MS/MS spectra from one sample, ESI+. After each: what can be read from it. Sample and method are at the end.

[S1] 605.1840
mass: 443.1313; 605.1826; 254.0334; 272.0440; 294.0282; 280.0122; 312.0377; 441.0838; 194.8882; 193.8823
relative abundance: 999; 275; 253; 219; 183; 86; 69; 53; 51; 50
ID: Ion formula probably C27H34NaO14+. Estimated probability 0.81. RT = 2.1 min.
Fragment ions: m/z 605.1826 C27H34NaO14+ (precursor) | m/z 443.1313 C21H24NaO9+

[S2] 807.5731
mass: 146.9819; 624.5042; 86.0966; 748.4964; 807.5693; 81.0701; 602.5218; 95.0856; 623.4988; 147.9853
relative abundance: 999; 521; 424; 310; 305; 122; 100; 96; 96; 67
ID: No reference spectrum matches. Formula: undetermined. Low-mass fragments fit 95.0856 C7H11+, 86.0966 C5H12N+, 81.0701 C6H9+. RT = 7.7 min

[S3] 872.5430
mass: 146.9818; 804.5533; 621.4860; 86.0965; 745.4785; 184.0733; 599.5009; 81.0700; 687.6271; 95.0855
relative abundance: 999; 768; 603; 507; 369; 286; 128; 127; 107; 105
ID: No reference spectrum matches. Formula: undetermined. Low-mass fragments fit 95.0855 C7H11+, 86.0965 C5H12N+, 81.0700 C6H9+. RT = 5.2 min

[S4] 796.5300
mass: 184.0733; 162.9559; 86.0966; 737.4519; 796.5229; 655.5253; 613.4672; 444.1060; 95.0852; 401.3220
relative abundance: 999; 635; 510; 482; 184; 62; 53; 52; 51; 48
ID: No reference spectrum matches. Formula: undetermined. Low-mass fragments fit 95.0852 C7H11+, 86.0966 C5H12N+. RT = 5.2 min

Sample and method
Organism or sample type: Zea mays, Bacillus subtilis
Mass spectrometer: Q-Exactive
Preparation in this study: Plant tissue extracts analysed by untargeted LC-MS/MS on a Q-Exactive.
Run details: time: time point T4; material: root
Data set: Corn Time Laps II
Keywords: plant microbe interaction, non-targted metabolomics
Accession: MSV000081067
